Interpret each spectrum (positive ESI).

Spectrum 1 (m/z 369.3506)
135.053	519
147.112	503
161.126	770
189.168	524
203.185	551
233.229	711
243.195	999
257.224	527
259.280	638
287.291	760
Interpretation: Ion formula C27H45+; adduct and structure open. A better scan would help confirm this. Much of the strong signal is not assigned to this ion. tR 27.5 min.

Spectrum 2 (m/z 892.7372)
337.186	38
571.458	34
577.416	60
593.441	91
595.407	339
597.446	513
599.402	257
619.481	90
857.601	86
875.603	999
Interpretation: Ion formula probably C57H98NO6+. Much of the strong signal is not assigned to this ion. tR 26.0 min.

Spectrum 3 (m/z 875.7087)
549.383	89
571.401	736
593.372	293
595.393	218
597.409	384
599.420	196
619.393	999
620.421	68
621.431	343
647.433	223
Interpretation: Ion formula probably C55H96NaO6+. A better scan would help confirm this. tR 27.0 min.

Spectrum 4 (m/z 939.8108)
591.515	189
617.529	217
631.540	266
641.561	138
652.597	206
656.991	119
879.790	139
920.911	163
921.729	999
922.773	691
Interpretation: Ion formula probably C59H107N2O6+. Another ion of the same compound would help confirm this. tR 27.3 min.

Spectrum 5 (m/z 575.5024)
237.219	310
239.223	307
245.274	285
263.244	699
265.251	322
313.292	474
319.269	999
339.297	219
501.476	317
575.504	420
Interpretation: Ion formula C37H67O4+; adduct and structure open. A better scan would help confirm this. Much of the strong signal is not assigned to this ion. tR 27.2 min.

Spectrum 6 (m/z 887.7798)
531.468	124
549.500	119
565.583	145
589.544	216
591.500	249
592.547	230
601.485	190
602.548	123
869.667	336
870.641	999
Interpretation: Ion formula probably C55H103N2O6+. Another ion of the same compound would help confirm this. tR 27.2 min.

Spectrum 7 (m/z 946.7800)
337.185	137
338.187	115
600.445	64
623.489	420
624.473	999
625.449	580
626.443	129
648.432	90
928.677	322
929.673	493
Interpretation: Ion formula probably C61H102NO6+. What was isolated is the M+2 isotope of that ion. tR 26.5 min.

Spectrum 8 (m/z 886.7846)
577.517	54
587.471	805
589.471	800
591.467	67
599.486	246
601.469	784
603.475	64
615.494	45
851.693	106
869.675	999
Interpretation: Ion formula probably C56H104NO6+. tR 27.4 min.

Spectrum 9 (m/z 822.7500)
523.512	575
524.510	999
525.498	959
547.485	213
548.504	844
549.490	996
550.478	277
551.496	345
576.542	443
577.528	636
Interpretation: Ion formula probably C51H100NO6+. A better scan would help confirm this. tR 27.3 min.

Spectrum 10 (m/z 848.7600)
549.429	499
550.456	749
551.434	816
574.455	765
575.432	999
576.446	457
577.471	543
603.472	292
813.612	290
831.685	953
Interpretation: Ion formula probably C53H100NO6+. What was isolated is the M+2 isotope of that ion. tR 27.3 min.

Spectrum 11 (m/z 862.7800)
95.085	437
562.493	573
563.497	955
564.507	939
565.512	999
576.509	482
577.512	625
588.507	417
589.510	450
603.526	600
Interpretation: By mass alone: 95.085 C7H11+. tR 27.4 min.

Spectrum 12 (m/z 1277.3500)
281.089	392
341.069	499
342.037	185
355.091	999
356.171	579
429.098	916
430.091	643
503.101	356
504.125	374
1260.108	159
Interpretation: Reads as siloxane background ion. A better scan would help confirm this. tR 26.1 min.

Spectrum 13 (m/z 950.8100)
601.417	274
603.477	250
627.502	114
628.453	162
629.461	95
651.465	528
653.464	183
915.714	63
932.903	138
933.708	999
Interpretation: Ion formula probably C61H106NO6+. What was isolated is the M+2 isotope of that ion. tR 27.5 min.

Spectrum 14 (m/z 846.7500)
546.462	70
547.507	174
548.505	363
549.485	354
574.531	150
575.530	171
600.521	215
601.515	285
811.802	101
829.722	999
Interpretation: Ion formula probably C53H100NO6+. A better scan would help confirm this. tR 26.7 min.

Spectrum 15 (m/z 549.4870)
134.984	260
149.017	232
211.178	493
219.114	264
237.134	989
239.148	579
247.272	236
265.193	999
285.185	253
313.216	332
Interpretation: Ion formula C35H65O4+; adduct and structure open. A better scan would help confirm this. Much of the strong signal is not assigned to this ion. tR 27.7 min.

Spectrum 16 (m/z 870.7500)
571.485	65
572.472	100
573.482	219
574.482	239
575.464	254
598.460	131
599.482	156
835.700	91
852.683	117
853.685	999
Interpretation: Ion formula probably C55H100NO6+. A better scan would help confirm this. Much of the strong signal is not assigned to this ion. tR 26.4 min.

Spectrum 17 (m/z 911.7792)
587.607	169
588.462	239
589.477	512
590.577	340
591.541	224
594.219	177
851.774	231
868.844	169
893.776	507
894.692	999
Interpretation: Ion formula probably C57H103N2O6+. Another ion of the same compound would help confirm this. tR 26.9 min.

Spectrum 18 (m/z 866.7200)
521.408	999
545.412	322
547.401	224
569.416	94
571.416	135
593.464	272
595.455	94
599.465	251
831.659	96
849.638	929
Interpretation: Ion formula probably C55H96NO6+. tR 26.3 min.

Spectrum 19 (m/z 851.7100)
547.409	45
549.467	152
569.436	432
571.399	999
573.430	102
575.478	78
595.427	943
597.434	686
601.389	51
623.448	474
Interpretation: Ion formula C53H96NaO6+; adduct and structure open. A better scan would help confirm this. tR 27.2 min.

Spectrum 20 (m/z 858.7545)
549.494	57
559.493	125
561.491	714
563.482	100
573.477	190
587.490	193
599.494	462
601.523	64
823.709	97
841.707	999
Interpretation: Ion formula probably C54H100NO6+. tR 27.0 min.

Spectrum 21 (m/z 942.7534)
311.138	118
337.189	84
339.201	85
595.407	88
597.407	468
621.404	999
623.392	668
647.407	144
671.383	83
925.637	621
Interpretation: Ion formula probably C61H100NO6+. tR 26.2 min.

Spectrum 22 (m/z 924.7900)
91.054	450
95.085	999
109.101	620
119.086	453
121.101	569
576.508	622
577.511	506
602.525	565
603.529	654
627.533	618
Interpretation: Ion formula C59H104NO6+; adduct and structure open. Likely class: Glycerolipids. What was isolated is the M+2 isotope of that ion. tR 27.2 min.

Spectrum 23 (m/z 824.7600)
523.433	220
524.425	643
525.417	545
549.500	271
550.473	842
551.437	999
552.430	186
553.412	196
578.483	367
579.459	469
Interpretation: Ion formula probably C51H100NO6+. What was isolated is the M+2 isotope of that ion. tR 27.6 min.

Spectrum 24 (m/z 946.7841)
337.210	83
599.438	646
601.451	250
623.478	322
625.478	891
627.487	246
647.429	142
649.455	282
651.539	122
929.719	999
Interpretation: Ion formula probably C61H104NO6+. Much of the strong signal is not assigned to this ion. tR 26.8 min.

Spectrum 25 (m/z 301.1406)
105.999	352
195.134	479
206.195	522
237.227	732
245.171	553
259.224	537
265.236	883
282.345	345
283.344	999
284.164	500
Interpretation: Ion formula probably C16H22NaO4+. Much of the strong signal is not assigned to this ion. tR 27.0 min.

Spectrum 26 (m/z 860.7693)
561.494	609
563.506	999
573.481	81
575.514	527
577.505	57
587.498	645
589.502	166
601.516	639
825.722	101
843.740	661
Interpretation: Ion formula C54H102NO6+; adduct and structure open. tR 27.4 min.

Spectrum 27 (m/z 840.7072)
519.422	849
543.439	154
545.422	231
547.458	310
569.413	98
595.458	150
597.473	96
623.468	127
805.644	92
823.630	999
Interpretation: Ion formula probably C53H94NO6+. Much of the strong signal is not assigned to this ion. tR 26.0 min.

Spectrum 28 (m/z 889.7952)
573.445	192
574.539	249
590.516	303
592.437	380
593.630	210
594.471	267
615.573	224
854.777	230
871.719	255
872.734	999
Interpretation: Ion formula C55H105N2O6+; adduct and structure open. Another ion of the same compound would help confirm this. tR 27.6 min.

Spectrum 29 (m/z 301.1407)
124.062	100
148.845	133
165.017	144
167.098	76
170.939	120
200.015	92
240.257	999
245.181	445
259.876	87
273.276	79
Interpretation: Ion formula probably C16H22NaO4+. A better scan would help confirm this. Much of the strong signal is not assigned to this ion. tR 26.5 min.

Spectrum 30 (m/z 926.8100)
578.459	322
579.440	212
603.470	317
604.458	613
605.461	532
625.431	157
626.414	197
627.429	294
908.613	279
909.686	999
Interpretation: Ion formula probably C59H106NO6+. What was isolated is the M+2 isotope of that ion. tR 27.7 min.

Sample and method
Source: Homo sapiens
Acquired on: LTQ Velos ETD
Method: LC-MS/MS lipidomics, positive mode
Clinical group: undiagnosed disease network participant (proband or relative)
Material: blood plasma
Data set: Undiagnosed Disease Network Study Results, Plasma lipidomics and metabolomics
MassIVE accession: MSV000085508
